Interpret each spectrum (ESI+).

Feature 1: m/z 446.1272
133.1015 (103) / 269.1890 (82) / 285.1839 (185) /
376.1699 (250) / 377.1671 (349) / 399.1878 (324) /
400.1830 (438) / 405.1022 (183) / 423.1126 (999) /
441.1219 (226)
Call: Formula: undetermined. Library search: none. Retention 313 s.

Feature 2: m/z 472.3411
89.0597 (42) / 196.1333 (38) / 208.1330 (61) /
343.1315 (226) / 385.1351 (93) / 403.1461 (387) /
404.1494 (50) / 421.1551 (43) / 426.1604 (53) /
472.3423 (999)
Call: Best ion formula, uncertain: C29H46NO4+. Retention 314 s.

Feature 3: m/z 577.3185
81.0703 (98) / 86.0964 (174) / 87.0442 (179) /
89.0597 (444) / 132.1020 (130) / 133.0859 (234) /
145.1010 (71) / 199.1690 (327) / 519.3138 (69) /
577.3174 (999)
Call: By mass alone: 145.1010 C11H13+, 132.1020 C6H14NO2+, 89.0597 C4H9O2+, 87.0442 C4H7O2+, 86.0964 C5H12N+, 81.0703 C6H9+. Often a marker: 89.0597 (polyethylene glycol unit), 86.0964 (leucine or isoleucine immonium); isomers are possible. Formula: undetermined. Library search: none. Retention 316 s.

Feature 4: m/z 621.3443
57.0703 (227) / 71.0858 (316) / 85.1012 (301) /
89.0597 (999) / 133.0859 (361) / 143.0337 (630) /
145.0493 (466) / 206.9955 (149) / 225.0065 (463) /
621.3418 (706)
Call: By mass alone: 89.0597 C4H9O2+, 85.1012 C6H13+, 71.0858 C5H11+, 57.0703 C4H9+. Often a marker: 89.0597 (polyethylene glycol unit); isomers are possible. Formula: undetermined. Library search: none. Retention 316 s.

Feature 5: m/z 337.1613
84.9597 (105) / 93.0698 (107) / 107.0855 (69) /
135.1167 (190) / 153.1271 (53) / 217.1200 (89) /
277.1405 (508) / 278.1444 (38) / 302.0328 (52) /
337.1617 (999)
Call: Likely formula C16H26O6 ([M+Na]+, ion C16H26NaO6+). Estimated probability 0.73. Retention 316 s.
Possible structures for C16H26O6 [M+Na]+ (probability): CC(=O)OCC(C)C1CC(OC(C)=O)C(C)C1COC(C)=O, p=24% | CC(=O)OCC1(C)CCCC(OC(C)=O)C1(C)COC(C)=O, p=11% | CC(=O)OC1CC(C)(C(C)C)CC(OC(C)=O)C1OC(C)=O, p=8% | CC(=O)OCC(OC(C)=O)C(C)(C)C(C=C(C)C)OC(C)=O, p=8% | none of these, p=49%
Peak formulas, by exact mass: 337.1617 C16H26NaO6+ precursor | 277.1405 C14H22NaO4+ loss of C2H4O2 | 217.1200 C12H18NaO2+ | 153.1271 C10H17O+ | 135.1167 C10H15+ | 107.0855 C8H11+ | 93.0698 C7H9+

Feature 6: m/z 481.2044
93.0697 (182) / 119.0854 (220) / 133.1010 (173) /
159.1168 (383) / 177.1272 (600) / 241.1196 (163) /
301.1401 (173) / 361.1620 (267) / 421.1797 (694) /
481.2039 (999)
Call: Likely formula C22H34O10 ([M+Na]+, ion C22H34NaO10+). Estimated probability 0.79. Retention 317 s.
Peak formulas, by exact mass: 481.2039 C22H34NaO10+ precursor | 361.1620 C18H26NaO6+ | 301.1401 C16H22NaO4+ | 241.1196 C14H18NaO2+ | 177.1272 C12H17O+ | 159.1168 C12H15+ | 119.0854 C9H11+ | 93.0697 C7H9+

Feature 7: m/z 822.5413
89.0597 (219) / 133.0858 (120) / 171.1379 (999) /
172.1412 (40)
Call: Likely CCCCCCCC(=O)OCCOCCOCCOCCOCCOCCOCCOCCOCCOCCOCCOCCOCCOCCOCCO (C38H76O17, [M+NH4]+). Estimated probability 0.73. Retention 317 s.
Possible structures for C38H76O17 [M+NH4]+ (probability): CCCCCCCC(=O)OCCOCCOCCOCCOCCOCCOCCOCCOCCOCCOCCOCCOCCOCCOCCO, p=73% | CCCCC(CC)C(=O)OCCOCCOCCOCCOCCOCCOCCOCCOCCOCCOCCOCCOCCOCCOCCO, p=4% | none of these, p=23%
Peak formulas, by exact mass: 171.1379 C10H19O2+ (piece *CCOC(=O)CCCCCCC) | 89.0597 C4H9O2+ (piece *CCOCCO)

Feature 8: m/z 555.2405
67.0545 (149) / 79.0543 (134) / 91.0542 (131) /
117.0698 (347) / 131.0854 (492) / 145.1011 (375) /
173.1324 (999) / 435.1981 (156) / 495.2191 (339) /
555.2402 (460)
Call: Likely formula C25H40O12 ([M+Na]+, ion C25H40NaO12+). Another ion of the same compound would help confirm this. Estimated probability 0.73. Retention 318 s.
Peak formulas, by exact mass: 555.2402 C25H40NaO12+ precursor | 495.2191 C23H36NaO10+ loss of C2H4O2 | 435.1981 C21H32NaO8+ | 173.1324 C13H17+ | 145.1011 C11H13+ | 131.0854 C10H11+ | 117.0698 C9H9+ | 91.0542 C7H7+ | 79.0543 C6H7+ | 67.0545 C5H7+

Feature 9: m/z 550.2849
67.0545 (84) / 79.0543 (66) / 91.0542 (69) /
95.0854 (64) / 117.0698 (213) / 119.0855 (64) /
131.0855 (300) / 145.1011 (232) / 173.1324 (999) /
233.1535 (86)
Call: Likely formula C25H40O12 ([M+NH4]+, ion C25H44NO12+). Estimated probability 0.79. Retention 319 s.
Peak formulas, by exact mass: 233.1535 C15H21O2+ | 173.1324 C13H17+ | 145.1011 C11H13+ | 131.0855 C10H11+ | 119.0855 C9H11+ | 117.0698 C9H9+ | 95.0854 C7H11+ | 91.0542 C7H7+ | 79.0543 C6H7+ | 67.0545 C5H7+

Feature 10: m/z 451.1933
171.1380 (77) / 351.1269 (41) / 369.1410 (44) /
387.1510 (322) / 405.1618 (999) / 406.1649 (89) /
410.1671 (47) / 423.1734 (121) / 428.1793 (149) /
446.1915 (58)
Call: Best ion formula, uncertain: C21H32NaO9+. Another ion of the same compound would help confirm this. Much of the strong signal is not assigned to this ion. Retention 319 s.

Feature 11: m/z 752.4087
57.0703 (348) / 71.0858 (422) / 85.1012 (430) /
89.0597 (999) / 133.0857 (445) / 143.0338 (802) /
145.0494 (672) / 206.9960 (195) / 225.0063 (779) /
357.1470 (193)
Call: By mass alone: 143.0338 C6H7O4+, 89.0597 C4H9O2+, 85.1012 C6H13+, 71.0858 C5H11+, 57.0703 C4H9+. Often a marker: 89.0597 (polyethylene glycol unit); isomers are possible. Formula: undetermined. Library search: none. Retention 320 s.

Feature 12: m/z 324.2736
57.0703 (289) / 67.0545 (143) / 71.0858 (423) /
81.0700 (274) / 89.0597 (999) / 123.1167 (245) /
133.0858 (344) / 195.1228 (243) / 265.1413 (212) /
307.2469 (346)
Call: [M+NH4]+ of C16H34O5; best candidate, uncertain: CCCCCCCCOCCOCCOCCOCCO. Estimated probability 0.62. Retention 321 s.
Possible structures for C16H34O5 [M+NH4]+ (probability): CCCCCCCCOCCOCCOCCOCCO, p=62% | none of these, p=38%
Peak formulas, by exact mass: 307.2469 C16H35O5+ loss of NH3 | 195.1228 C8H19O5+ | 123.1167 C9H15+ | 89.0597 C4H9O2+ | 81.0700 C6H9+ | 71.0858 C5H11+ | 67.0545 C5H7+ | 57.0703 C4H9+

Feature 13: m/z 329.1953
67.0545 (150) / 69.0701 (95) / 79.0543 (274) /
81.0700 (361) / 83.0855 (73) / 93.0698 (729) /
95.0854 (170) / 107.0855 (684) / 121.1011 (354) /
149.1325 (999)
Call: Likely formula C17H28O6 ([M+H]+, ion C17H29O6+). Estimated probability 0.86. Retention 322 s.
Peak formulas, by exact mass: 149.1325 C11H17+ | 121.1011 C9H13+ | 107.0855 C8H11+ | 95.0854 C7H11+ | 93.0698 C7H9+ | 83.0855 C6H11+ | 81.0700 C6H9+ | 79.0543 C6H7+ | 69.0701 C5H9+ | 67.0545 C5H7+

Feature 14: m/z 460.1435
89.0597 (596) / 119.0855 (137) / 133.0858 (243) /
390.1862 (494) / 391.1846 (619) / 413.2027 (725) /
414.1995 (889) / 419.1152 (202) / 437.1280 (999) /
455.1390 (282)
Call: By mass alone: 119.0855 C9H11+, 89.0597 C4H9O2+. Often a marker: 89.0597 (polyethylene glycol unit); isomers are possible. Formula: undetermined. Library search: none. Retention 323 s.

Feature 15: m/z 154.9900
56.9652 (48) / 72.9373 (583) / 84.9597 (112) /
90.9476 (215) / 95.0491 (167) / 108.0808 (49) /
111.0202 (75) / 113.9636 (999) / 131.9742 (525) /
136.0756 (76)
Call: Reads as inorganic or metal-containing ion. Estimated probability 0.80. Retention 324 s.

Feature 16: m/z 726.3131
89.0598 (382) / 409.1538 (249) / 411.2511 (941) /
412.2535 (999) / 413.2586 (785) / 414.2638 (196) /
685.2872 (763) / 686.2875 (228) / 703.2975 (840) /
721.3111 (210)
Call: By mass alone: 89.0598 C4H9O2+. Often a marker: 89.0598 (polyethylene glycol unit); isomers are possible. Formula: undetermined. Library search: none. Retention 324 s.

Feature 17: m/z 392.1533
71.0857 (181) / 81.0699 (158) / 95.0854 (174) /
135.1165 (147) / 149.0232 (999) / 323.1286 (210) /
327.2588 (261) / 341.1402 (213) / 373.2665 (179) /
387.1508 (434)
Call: By mass alone: 135.1165 C10H15+, 95.0854 C7H11+, 81.0699 C6H9+, 71.0857 C5H11+. Formula: undetermined. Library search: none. Retention 325 s.

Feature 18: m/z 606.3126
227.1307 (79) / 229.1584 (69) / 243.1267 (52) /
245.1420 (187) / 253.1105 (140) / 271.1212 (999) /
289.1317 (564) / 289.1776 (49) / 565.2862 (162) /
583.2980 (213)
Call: Best ion formula, uncertain: C28H48NO13+. This scan alone may not settle the call. Estimated probability 0.89. Retention 325 s.
Peak formulas, by exact mass: 565.2862 C26H45O13+ loss of C2H3N | 289.1317 C16H19NO4+• | 271.1212 C16H17NO3+• | 253.1105 C16H15NO2+• | 245.1420 C15H19NO2+• | 229.1584 C16H21O+

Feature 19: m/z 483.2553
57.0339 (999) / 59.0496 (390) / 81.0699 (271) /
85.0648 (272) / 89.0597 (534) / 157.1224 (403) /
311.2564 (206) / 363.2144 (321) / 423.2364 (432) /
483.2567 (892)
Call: Best ion formula, uncertain: C23H40NaO9+. This spectrum alone may not be enough to confirm it. Estimated probability 0.53. Retention 325 s.
Peak formulas, by exact mass: 483.2567 C23H40NaO9+ precursor | 423.2364 C21H36NaO7+ loss of C2H4O2 | 363.2144 C19H32NaO5+ | 311.2564 C17H36NaO3+ | 157.1224 C9H17O2+ | 89.0597 C4H9O2+ | 85.0648 C5H9O+ | 81.0699 C6H9+ | 59.0496 C3H7O+ | 57.0339 C3H5O+

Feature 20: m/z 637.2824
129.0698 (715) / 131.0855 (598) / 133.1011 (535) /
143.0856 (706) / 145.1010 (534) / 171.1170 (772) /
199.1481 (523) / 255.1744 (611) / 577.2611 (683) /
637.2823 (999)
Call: Best ion formula, uncertain: C30H46NaO13+. Estimated probability 0.56. Retention 325 s.
Peak formulas, by exact mass: 637.2823 C30H46NaO13+ precursor | 577.2611 C28H42NaO11+ loss of C2H4O2 | 255.1744 C18H23O+ | 199.1481 C15H19+ | 171.1170 C13H15+ | 145.1010 C11H13+ | 143.0856 C11H11+ | 131.0855 C10H11+ | 129.0698 C10H9+

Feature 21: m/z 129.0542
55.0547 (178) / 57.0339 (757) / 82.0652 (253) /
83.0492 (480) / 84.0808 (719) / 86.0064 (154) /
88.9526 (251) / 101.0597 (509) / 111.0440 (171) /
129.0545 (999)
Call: Mass differences fit H2O to 111.0440, CO to 101.0597, CH2O2 to 83.0492, C2H2O3 to 55.0547. By mass alone: 111.0440 C6H7O2+, 101.0597 C5H9O2+, 83.0492 C5H7O+, 57.0339 C3H5O+, 55.0547 C4H7+. Formula: undetermined. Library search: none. Retention 326 s.

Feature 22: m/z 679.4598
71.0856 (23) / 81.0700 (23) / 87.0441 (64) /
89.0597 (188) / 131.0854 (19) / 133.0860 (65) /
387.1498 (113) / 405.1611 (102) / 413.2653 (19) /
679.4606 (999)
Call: Likely PPG (11), CC(O)COC(C)COC(C)COC(C)COC(C)COC(C)COC(C)COC(C)COC(C)COC(C)COC(C)CO (C33H68O12, [M+Na]+). Another ion of the same compound would help confirm this. Estimated probability 0.81. Retention 328 s.
Peak formulas, by exact mass: 679.4606 C33H68NaO12+ precursor | 131.0854 C10H11+ | 89.0597 C4H9O2+ (piece *COC(C)CO) | 87.0441 C4H7O2+ | 81.0700 C6H9+ | 71.0856 C5H11+

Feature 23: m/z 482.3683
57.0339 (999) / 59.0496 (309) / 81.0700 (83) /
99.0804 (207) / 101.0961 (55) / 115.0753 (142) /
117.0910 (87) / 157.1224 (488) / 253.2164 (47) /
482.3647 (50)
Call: Likely formula C24H48O8 ([M+NH4]+, ion C24H52NO8+). Estimated probability 0.88. Retention 328 s.
Possible structures for C24H48O8 [M+NH4]+ (probability): C=CCOCC(C)OCC(C)OCC(C)OCC(C)OCC(C)OCC(C)OCC(C)O (in silico), p=10% | 1,5,9,13,17,21,25,29-octaoxacyclodotriacontane, C1COCCCOCCCOCCCOCCCOCCCOCCCOCCCOC1, p=8% | none of these, p=82%
Peak formulas, by exact mass: 482.3647 C24H52NO8+ precursor | 253.2164 C16H29O2+ | 157.1224 C9H17O2+ | 117.0910 C6H13O2+ | 115.0753 C6H11O2+ | 101.0961 C6H13O+ | 99.0804 C6H11O+ | 81.0700 C6H9+ | 59.0496 C3H7O+ | 57.0339 C3H5O+

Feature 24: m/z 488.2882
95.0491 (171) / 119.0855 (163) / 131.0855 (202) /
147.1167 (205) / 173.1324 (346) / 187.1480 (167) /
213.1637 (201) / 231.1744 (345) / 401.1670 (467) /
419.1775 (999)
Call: By mass alone: 173.1324 C13H17+, 147.1167 C11H15+, 131.0855 C10H11+, 119.0855 C9H11+, 95.0491 C6H7O+. Formula: undetermined. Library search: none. Retention 328 s.

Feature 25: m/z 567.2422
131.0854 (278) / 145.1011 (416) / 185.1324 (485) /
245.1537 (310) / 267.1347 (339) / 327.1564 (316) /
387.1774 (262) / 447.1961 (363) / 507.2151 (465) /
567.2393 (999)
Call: Best ion formula, uncertain: C26H40NaO12+. Estimated probability 0.59. Retention 329 s.
Peak formulas, by exact mass: 567.2393 C26H40NaO12+ precursor | 387.1774 C20H28NaO6+ | 327.1564 C18H24NaO4+ | 267.1347 C16H20NaO2+ | 245.1537 C16H21O2+ | 185.1324 C14H17+ | 145.1011 C11H13+ | 131.0854 C10H11+

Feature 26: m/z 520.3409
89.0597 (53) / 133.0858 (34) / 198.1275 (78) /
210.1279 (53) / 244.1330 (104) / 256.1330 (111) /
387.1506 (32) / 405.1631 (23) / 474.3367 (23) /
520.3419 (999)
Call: Best ion formula, uncertain: C33H46NO4+. Another ion of the same compound would help confirm this. Estimated probability 0.60. Retention 329 s.
Peak formulas, by exact mass: 520.3419 C33H46NO4+ precursor | 474.3367 C32H44NO2+ loss of CH2O2 | 256.1330 C16H18NO2+ | 244.1330 C15H18NO2+ | 210.1279 C15H16N+ | 198.1275 C14H16N+

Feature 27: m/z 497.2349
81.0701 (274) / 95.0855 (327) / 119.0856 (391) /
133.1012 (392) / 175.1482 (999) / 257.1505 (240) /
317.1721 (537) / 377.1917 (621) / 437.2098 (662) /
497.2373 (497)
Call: Mass differences fit C6H12O6 to 317.1721. By mass alone: 119.0856 C9H11+, 95.0855 C7H11+, 81.0701 C6H9+. Formula: undetermined. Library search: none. Retention 330 s.

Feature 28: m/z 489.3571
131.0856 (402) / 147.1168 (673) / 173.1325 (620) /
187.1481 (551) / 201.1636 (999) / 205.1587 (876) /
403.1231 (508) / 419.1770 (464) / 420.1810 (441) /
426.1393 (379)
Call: Likely euscaphic acid, CC1CCC2(C(=O)O)CCC3(C)C(=CCC4C5(C)CC(O)C(O)C(C)(C)C5CCC43C)C2C1(C)O or a close isomer (C30H48O5, [M+H]+). Likely class: Prenol lipids. Estimated probability 0.85. Retention 331 s.
Possible structures for C30H48O5 [M+H]+ (probability): euscaphic acid, CC1CCC2(C(=O)O)CCC3(C)C(=CCC4C5(C)CC(O)C(O)C(C)(C)C5CCC43C)C2C1(C)O, p=45% | arjunic acid, CC1(C)CCC2(C(=O)O)CCC3(C)C(=CCC4C5(C)CC(O)C(O)C(C)(C)C5CCC43C)C2C1O, p=7% | CC(C(=O)O)C1(O)CCC2C3=CCC4C5(C)CC(O)C(O)C(C)(C)C5CCC4(C)C3(C)CCC21C, p=4% | CC1(C)CCC2(C(=O)O)CCC3(C)C(=CCC4C5(C)CC(O)C(O)C(C)(C)C5CCC43C)C2(O)C1, p=4% | none of these, p=40%
Peak formulas, by exact mass: 205.1587 C14H21O+ | 201.1636 C15H21+ | 187.1481 C14H19+ | 173.1325 C13H17+ | 147.1168 C11H15+ | 131.0856 C10H11+

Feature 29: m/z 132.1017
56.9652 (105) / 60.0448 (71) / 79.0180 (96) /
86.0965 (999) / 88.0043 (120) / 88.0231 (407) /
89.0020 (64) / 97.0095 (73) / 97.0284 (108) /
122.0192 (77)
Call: Tentatively Leucine, CC(C)CC(N)C(=O)O or a related isomer (C6H13NO2, [M+H]+). Estimated probability 0.50. Retention 332 s.
Possible structures for C6H13NO2 [M+H]+ (probability): Leucine, CC(C)CC(N)C(=O)O, p=50% | Isoleucine, CCC(C)C(N)C(=O)O, p=8% | Norleucine, CCCCC(N)C(=O)O, p=3% | none of these, p=39%
Peak formulas, by exact mass: 86.0965 C5H12N+ loss of CH2O2 | 60.0448 C2H6NO+ loss of C4H8O

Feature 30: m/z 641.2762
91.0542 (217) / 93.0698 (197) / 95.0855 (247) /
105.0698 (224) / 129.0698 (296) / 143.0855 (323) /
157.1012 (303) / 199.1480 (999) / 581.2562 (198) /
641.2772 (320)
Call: Mass differences fit C2H4O2 to 581.2562. Formula candidates: C26H45N2O16+ (100% of fragment height). If C26H45N2O16+: assigned ions: 581.2562 C24H41N2O14+, 199.1480 C15H19+, 157.1012 C12H13+, 143.0855 C11H11+, 129.0698 C10H9+, 105.0698 C8H9+, 95.0855 C7H11+, 93.0698 C7H9+, 91.0542 C7H7+. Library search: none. Retention 332 s.

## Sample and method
Organism: Homo sapiens
Mass spectrometer: Q Exactive
Study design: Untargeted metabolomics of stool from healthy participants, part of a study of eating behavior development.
This injection: method: C18 RP-UHPLC, Q Exactive, positive mode; extract: ethanol-water (9:1); material: stool; clinical group: healthy
Project: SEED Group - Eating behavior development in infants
Keywords: Metabolomics
